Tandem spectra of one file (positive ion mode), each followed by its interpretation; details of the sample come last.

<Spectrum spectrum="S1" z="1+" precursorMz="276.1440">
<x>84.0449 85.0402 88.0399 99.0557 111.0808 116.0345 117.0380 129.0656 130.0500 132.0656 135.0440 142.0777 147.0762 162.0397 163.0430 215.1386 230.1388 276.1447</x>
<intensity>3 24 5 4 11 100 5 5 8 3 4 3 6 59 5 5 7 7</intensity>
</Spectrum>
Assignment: Ion formula probably C12H22NO6+. Confidence 0.69. RT = 93 s.
Fragment ions: m/z 276.1447 C12H22NO6+ precursor; m/z 230.1388 C11H20NO4+; m/z 162.0397 C5H8NO5+; m/z 130.0500 C5H8NO3+; m/z 116.0345 C4H6NO3+; m/z 111.0808 C7H11O+; m/z 88.0399 C3H6NO2+

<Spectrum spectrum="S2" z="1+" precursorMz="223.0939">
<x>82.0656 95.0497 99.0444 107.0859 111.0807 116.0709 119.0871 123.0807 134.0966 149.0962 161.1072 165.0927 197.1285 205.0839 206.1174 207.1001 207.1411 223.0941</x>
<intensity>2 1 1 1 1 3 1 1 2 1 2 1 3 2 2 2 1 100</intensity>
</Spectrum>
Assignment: Composition C10H16NaO4+; not identified further. A better scan would help confirm this. RT = 93 s

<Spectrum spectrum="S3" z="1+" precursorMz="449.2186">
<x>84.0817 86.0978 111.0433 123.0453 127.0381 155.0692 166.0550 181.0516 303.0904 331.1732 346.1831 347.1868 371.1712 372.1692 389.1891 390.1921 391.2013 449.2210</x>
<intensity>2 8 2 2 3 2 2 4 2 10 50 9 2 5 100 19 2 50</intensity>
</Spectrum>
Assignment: Ranked ion formulas (unconfirmed): C22H30FN4O5+ (score 0.83, explains 76%). If right, neutral C22H29FN4O5, [M+H]+. If C22H30FN4O5+: assigned ions: 389.1891 C21H26FN2O4+, 346.1831 C20H25FNO3+. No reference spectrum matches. RT = 96 s

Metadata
Listed for the study as a whole: Homo sapiens, environmental samples
MS platform: Orbitrap (Q-Exactive)
Study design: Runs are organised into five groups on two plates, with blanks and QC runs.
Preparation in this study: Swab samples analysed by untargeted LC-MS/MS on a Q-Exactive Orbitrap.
Material: swab
